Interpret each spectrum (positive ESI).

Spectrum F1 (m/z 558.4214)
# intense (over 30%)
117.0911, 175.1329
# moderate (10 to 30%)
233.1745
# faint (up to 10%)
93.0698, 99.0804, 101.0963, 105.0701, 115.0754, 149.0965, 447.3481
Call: Fragments with one fitting formula: 117.0911 C6H13O2+, 115.0754 C6H11O2+, 99.0804 C6H11O+. Eluted at 8.4 min.

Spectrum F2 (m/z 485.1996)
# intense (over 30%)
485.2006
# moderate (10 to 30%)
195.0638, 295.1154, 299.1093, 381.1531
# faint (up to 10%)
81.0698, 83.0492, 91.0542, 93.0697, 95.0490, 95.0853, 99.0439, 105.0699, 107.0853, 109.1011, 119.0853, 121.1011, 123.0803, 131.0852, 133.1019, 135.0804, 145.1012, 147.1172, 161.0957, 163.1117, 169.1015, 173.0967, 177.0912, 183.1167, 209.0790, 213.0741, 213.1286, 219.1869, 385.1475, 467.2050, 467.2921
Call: Fragments with one fitting formula: 169.1015 C13H13+, 163.1117 C11H15O+, 147.1172 C11H15+, 145.1012 C11H13+, 135.0804 C9H11O+, 133.1019 C10H13+, 131.0852 C10H11+, 123.0803 C8H11O+, 121.1011 C9H13+, 119.0853 C9H11+, 109.1011 C8H13+, 107.0853 C8H11+, 105.0699 C8H9+, 99.0439 C5H7O2+, 95.0853 C7H11+, 95.0490 C6H7O+, 93.0697 C7H9+, 91.0542 C7H7+, 83.0492 C5H7O+, 81.0698 C6H9+. Eluted at 8.5 min.

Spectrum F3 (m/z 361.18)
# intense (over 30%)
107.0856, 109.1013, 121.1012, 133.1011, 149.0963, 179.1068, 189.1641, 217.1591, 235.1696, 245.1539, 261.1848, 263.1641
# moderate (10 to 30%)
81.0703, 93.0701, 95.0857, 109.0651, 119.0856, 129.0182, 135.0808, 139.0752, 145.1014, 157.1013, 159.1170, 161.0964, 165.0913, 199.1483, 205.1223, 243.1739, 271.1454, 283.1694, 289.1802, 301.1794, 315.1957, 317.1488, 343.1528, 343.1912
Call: Fragments with one fitting formula: 165.0913 C10H13O2+, 159.1170 C12H15+, 157.1013 C12H13+, 149.0963 C10H13O+, 145.1014 C11H13+, 135.0808 C9H11O+, 133.1011 C10H13+, 121.1012 C9H13+, 119.0856 C9H11+, 109.1013 C8H13+, 109.0651 C7H9O+, 107.0856 C8H11+, 95.0857 C7H11+, 93.0701 C7H9+, 81.0703 C6H9+. Eluted at 8.5 min.

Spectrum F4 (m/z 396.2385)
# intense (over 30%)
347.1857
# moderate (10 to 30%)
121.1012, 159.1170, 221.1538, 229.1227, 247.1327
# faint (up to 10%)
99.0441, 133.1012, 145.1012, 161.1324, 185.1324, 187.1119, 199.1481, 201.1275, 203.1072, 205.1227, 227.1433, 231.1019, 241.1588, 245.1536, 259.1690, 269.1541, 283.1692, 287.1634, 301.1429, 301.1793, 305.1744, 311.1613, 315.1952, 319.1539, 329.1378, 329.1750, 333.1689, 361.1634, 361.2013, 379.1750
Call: Fragments with one fitting formula: 161.1324 C12H17+, 159.1170 C12H15+, 121.1012 C9H13+. Eluted at 8.6 min.

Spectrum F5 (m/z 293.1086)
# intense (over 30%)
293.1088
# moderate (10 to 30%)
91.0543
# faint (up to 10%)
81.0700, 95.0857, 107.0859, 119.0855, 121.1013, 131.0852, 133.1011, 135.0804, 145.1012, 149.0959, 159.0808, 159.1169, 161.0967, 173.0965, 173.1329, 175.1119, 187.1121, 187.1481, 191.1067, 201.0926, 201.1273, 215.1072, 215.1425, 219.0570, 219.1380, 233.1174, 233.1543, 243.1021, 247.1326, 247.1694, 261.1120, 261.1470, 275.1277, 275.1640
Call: Fragments with one fitting formula: 91.0543 C7H7+, 81.0700 C6H9+. Possible markers: 91.0543 (benzyl or tropylium). Eluted at 8.5 min.

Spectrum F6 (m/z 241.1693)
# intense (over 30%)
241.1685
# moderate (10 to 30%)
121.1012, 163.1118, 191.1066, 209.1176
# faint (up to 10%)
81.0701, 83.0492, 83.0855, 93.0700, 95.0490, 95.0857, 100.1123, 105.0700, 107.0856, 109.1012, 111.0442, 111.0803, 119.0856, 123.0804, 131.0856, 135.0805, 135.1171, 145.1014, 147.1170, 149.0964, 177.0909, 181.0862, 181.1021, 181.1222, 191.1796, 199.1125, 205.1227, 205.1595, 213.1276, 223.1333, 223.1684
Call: Fragments with one fitting formula: 147.1170 C11H15+, 145.1014 C11H13+, 135.1171 C10H15+, 131.0856 C10H11+, 121.1012 C9H13+, 119.0856 C9H11+, 109.1012 C8H13+, 107.0856 C8H11+, 105.0700 C8H9+, 100.1123 C6H14N+, 95.0857 C7H11+, 93.0700 C7H9+, 83.0855 C6H11+, 81.0701 C6H9+. Eluted at 8.5 min.

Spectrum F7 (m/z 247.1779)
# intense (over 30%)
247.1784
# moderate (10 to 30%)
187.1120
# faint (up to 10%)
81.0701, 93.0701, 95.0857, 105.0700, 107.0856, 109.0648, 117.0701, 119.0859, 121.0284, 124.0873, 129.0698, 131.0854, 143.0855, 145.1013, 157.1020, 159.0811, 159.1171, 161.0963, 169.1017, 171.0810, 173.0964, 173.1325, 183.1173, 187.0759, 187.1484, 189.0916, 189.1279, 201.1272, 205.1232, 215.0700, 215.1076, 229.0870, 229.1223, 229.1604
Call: Fragments with one fitting formula: 109.0648 C7H9O+, 107.0856 C8H11+, 95.0857 C7H11+, 93.0701 C7H9+, 81.0701 C6H9+. Eluted at 8.5 min.

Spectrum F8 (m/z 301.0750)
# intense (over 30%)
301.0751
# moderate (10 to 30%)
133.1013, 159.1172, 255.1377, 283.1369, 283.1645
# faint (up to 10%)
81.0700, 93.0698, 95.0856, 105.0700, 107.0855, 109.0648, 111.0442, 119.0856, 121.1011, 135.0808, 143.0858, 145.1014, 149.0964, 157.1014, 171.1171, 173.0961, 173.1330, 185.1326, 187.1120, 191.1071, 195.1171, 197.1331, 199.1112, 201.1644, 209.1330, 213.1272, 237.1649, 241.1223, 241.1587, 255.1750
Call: Fragments with one fitting formula: 159.1172 C12H15+, 157.1014 C12H13+, 149.0964 C10H13O+, 145.1014 C11H13+, 143.0858 C11H11+, 135.0808 C9H11O+, 133.1013 C10H13+, 121.1011 C9H13+, 119.0856 C9H11+, 111.0442 C6H7O2+, 109.0648 C7H9O+, 107.0855 C8H11+, 105.0700 C8H9+, 95.0856 C7H11+, 93.0698 C7H9+, 81.0700 C6H9+. Eluted at 8.4 min.

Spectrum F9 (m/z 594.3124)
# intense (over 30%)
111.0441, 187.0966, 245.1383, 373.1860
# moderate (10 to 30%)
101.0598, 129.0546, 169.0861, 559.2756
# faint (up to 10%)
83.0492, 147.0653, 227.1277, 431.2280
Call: Fragments with one fitting formula: 147.0653 C6H11O4+, 129.0546 C6H9O3+, 111.0441 C6H7O2+, 101.0598 C5H9O2+. Eluted at 8.6 min.

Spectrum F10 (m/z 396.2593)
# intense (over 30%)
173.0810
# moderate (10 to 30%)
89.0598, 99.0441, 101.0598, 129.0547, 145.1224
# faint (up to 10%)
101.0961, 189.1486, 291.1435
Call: Fragments with one fitting formula: 173.0810 C8H13O4+, 145.1224 C8H17O2+, 129.0547 C6H9O3+, 101.0598 C5H9O2+, 99.0441 C5H7O2+, 89.0598 C4H9O2+. Eluted at 8.7 min.

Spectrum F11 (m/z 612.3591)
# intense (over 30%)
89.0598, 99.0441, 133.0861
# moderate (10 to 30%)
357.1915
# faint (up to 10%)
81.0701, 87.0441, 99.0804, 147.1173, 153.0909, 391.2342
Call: Fragments with one fitting formula: 133.0861 C6H13O3+, 99.0804 C6H11O+, 99.0441 C5H7O2+, 89.0598 C4H9O2+, 87.0441 C4H7O2+, 81.0701 C6H9+. Possible markers: 133.0861 (polyethylene glycol unit), 89.0598 (polyethylene glycol unit). Eluted at 8.4 min.

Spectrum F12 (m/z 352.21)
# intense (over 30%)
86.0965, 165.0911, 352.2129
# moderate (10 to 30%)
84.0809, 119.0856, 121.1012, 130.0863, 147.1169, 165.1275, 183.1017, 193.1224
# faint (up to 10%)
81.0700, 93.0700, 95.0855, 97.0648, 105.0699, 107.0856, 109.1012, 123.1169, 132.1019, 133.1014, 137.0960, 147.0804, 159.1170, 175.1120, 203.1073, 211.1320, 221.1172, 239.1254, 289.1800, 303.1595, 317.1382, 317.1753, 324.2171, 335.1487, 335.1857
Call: Fragments with one fitting formula: 165.1275 C11H17O+, 147.1169 C11H15+, 132.1019 C6H14NO2+, 130.0863 C6H12NO2+, 123.1169 C9H15+, 121.1012 C9H13+, 119.0856 C9H11+, 93.0700 C7H9+, 86.0965 C5H12N+, 84.0809 C5H10N+. Possible markers: 86.0965 (leucine or isoleucine immonium), 84.0809 (lysine or pipecolate immonium). Eluted at 8.6 min.

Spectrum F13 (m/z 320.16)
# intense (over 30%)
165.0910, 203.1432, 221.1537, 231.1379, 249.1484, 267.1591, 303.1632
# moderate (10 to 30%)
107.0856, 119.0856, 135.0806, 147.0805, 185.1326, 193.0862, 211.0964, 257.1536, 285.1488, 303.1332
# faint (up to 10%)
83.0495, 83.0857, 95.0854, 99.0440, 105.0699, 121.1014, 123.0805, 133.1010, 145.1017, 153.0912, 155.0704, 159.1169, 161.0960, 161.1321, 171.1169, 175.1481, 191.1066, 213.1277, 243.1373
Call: Fragments with one fitting formula: 161.1321 C12H17+, 159.1169 C12H15+, 155.0704 C8H11O3+, 145.1017 C11H13+, 135.0806 C9H11O+, 133.1010 C10H13+, 123.0805 C8H11O+, 121.1014 C9H13+, 119.0856 C9H11+, 107.0856 C8H11+, 105.0699 C8H9+, 99.0440 C5H7O2+, 95.0854 C7H11+, 83.0857 C6H11+, 83.0495 C5H7O+. Eluted at 8.6 min.

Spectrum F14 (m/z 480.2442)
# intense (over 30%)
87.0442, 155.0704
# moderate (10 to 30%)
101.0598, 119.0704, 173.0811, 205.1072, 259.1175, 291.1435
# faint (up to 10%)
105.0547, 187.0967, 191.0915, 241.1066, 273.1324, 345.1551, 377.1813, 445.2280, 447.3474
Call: Fragments with one fitting formula: 173.0811 C8H13O4+, 155.0704 C8H11O3+, 119.0704 C5H11O3+, 101.0598 C5H9O2+, 87.0442 C4H7O2+. Eluted at 8.5 min.

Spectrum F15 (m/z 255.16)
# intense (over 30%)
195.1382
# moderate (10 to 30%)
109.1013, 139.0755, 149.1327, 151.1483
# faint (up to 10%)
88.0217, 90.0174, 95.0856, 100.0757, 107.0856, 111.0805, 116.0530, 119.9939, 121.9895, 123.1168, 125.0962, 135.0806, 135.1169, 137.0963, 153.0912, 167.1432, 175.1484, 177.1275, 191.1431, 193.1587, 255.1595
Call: Fragments with one fitting formula: 167.1432 C11H19O+, 151.1483 C11H19+, 149.1327 C11H17+, 137.0963 C9H13O+, 109.1013 C8H13+. Eluted at 8.4 min.

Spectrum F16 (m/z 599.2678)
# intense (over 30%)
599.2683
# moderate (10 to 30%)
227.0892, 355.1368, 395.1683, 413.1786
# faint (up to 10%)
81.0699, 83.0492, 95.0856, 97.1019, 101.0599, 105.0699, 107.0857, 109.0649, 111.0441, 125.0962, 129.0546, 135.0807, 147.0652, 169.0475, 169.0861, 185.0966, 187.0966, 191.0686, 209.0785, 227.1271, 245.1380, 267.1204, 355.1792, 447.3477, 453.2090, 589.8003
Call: Fragments with one fitting formula: 129.0546 C6H9O3+, 111.0441 C6H7O2+, 101.0599 C5H9O2+, 95.0856 C7H11+, 83.0492 C5H7O+. Eluted at 8.6 min.

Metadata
Source given for the study: environmental samples
MS platform: Q Exactive
Setting: coral reef, Moorea
Extract: solid-phase extraction (PPL)
Material: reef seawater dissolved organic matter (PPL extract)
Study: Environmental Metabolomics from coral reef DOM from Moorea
